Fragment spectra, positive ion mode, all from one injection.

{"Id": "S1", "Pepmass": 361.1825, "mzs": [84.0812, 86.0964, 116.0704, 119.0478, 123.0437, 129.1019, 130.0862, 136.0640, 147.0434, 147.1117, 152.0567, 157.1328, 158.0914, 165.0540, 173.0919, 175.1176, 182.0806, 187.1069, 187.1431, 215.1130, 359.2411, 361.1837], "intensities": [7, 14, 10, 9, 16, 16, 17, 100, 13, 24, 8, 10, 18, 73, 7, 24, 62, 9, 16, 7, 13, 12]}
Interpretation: By mass alone: 158.0914 C6H12N3O2+, 157.1328 C8H17N2O+, 130.0862 C6H12NO2+, 123.0437 C7H7O2+, 116.0704 C5H10NO2+, 86.0964 C5H12N+. No formula scored well. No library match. Observed at 20 s.

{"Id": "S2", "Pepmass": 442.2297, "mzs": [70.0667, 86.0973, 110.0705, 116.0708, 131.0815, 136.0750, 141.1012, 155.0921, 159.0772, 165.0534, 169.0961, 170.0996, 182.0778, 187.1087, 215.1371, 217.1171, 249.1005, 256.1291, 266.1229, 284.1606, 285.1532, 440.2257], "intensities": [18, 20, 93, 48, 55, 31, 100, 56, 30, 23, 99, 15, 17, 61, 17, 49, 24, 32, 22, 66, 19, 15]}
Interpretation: Likely formula C19H31N5O7 ([M+H]+, ion C19H32N5O7+). Observed at 45 s.
Assigned peaks: m/z 285.1532 C12H21N4O4+ (loss of C7H11NO3); m/z 256.1291 C13H20O5+•; m/z 249.1005 C16H13N2O+ (loss of C3H19N3O6); m/z 217.1171 C9H17N2O4+; m/z 215.1371 C10H19N2O3+; m/z 187.1087 C11H13N3+•; m/z 169.0961 C8H13N2O2+; m/z 165.0534 C9H9O3+; m/z 159.0772 C9H9N3+•; m/z 155.0921 C6H11N4O+; m/z 141.1012 C7H13N2O+; m/z 136.0750 C8H10NO+; m/z 131.0815 C5H11N2O2+; m/z 116.0708 C5H10NO2+; m/z 110.0705 C5H8N3+
Structure candidates for C19H31N5O7 [M+H]+, most likely first: CC(N)C(=O)NC(CO)C(=O)N1CCCC1C(=O)NC(C)C(=O)N1CCCC1C(=O)O (in silico), p=11%; CC(NC(=O)C1CCCN1C(=O)C(C)NC(=O)C(N)CO)C(=O)N1CCCC1C(=O)O (in silico), p=6%; other, p=83%

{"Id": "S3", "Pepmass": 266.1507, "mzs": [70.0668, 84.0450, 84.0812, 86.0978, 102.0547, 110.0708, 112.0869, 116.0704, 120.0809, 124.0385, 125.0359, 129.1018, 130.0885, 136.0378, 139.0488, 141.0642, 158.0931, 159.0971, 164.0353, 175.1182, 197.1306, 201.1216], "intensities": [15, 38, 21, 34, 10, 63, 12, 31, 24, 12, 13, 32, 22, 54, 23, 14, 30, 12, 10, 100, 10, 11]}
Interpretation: By mass alone: 124.0385 C6H6NO2+, 116.0704 C5H10NO2+, 110.0708 C5H8N3+, 102.0547 C4H8NO2+. Possible markers: 110.0708 (histidine immonium). No formula scored well. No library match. Observed at 50 s.

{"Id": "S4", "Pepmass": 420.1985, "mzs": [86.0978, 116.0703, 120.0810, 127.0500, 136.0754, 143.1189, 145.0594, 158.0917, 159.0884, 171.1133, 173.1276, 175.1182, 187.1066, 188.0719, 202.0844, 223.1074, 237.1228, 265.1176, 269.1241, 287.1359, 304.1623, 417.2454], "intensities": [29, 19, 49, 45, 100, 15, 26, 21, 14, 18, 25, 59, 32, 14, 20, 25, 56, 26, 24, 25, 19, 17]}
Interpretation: By mass alone: 173.1276 C8H17N2O2+, 158.0917 C6H12N3O2+, 145.0594 C5H9N2O3+, 136.0754 C8H10NO+, 116.0703 C5H10NO2+. Possible markers: 136.0754 (tyrosine immonium). No formula scored well. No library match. Observed at 58 s.

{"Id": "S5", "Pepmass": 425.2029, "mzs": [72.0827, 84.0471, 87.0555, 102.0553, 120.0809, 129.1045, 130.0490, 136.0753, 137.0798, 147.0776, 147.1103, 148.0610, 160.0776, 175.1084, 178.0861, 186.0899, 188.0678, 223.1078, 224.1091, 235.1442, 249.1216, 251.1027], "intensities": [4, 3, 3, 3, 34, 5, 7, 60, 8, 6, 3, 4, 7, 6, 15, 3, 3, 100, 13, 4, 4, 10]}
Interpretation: By mass alone: 136.0753 C8H10NO+, 130.0490 C5H8NO3+. Possible markers: 136.0753 (tyrosine immonium). No formula scored well. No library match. Observed at 59 s.

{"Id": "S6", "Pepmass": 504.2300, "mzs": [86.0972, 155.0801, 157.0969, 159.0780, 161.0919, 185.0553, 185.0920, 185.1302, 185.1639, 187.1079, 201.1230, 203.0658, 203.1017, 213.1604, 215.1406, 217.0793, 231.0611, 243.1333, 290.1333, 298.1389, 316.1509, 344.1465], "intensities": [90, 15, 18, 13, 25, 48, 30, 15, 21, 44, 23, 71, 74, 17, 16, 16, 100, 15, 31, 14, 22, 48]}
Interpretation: Likely formula C20H33N5O10 ([M+H]+, ion C20H34N5O10+). Observed at 69 s.
Assigned peaks: m/z 316.1509 C15H24O7+•; m/z 298.1389 C13H20N3O5+; m/z 290.1333 C11H20N3O6+; m/z 243.1333 C11H19N2O4+; m/z 217.0793 C6H11N5O4+•; m/z 215.1406 C13H17N3+•; m/z 203.1017 C8H15N2O4+; m/z 203.0658 C7H11N2O5+; m/z 201.1230 C9H17N2O3+; m/z 185.1639 C10H21N2O+; m/z 185.0920 C8H13N2O3+; m/z 185.0553 C7H9N2O4+; m/z 161.0919 C6H13N2O3+; m/z 159.0780 C9H9N3+•; m/z 157.0969 C7H13N2O2+; m/z 155.0801 C7H11N2O2+
Structure candidates for C20H33N5O10 [M+H]+, most likely first: CC(C)CC(NC(=O)C(CC(=O)O)NC(=O)C(N)CC(=O)O)C(=O)NC(C)C(=O)NC(C)C(=O)O (in silico), p=19%; other, p=81%

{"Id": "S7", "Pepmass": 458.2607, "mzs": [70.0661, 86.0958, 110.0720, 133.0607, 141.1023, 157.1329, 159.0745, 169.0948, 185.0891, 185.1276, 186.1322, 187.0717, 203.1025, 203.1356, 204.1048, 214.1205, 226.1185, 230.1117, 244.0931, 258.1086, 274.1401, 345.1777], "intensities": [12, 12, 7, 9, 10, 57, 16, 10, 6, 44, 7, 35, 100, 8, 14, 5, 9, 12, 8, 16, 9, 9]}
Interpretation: Ion formula probably C20H36N5O7+. A better scan would help confirm this. Observed at 76 s.

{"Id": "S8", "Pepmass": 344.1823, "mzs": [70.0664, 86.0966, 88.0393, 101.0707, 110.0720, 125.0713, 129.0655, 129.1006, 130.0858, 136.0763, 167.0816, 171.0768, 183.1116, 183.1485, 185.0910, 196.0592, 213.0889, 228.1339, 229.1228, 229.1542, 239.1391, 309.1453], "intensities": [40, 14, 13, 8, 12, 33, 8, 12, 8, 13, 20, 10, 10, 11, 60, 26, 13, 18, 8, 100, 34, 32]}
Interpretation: Tentatively Asp-Pro-Ile, CCC(C)C(NC(=O)C1CCCN1C(=O)C(N)CC(=O)O)C(=O)O or a related isomer (C15H25N3O6, [M+H]+). Observed at 80 s.
Assigned peaks: m/z 229.1542 C11H21N2O3+ (loss of C4H5NO3); m/z 228.1339 C10H18N3O3+ (loss of C5H8O3); m/z 213.0889 C14H13O2+ (loss of CH13N3O4); m/z 196.0592 C9H10NO4+ (loss of C6H16N2O2); m/z 185.0910 C8H13N2O3+ (loss of C7H13NO3); m/z 183.1485 C10H19N2O+ (loss of C5H7NO5); m/z 183.1116 C9H15N2O2+ (loss of C6H11NO4); m/z 130.0858 C6H12NO2+; m/z 129.0655 C5H9N2O2+; m/z 101.0707 C4H9N2O+; m/z 88.0393 C3H6NO2+; m/z 86.0966 C5H12N+
Structure candidates for C15H25N3O6 [M+H]+, most likely first: Asp-Pro-Ile, CCC(C)C(NC(=O)C1CCCN1C(=O)C(N)CC(=O)O)C(=O)O, p=16%; Asp-Pro-Leu, CC(C)CC(NC(=O)C1CCCN1C(=O)C(N)CC(=O)O)C(=O)O, p=12%; other, p=72%

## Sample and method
Organism: Mus musculus
Acquired on: impact
Method: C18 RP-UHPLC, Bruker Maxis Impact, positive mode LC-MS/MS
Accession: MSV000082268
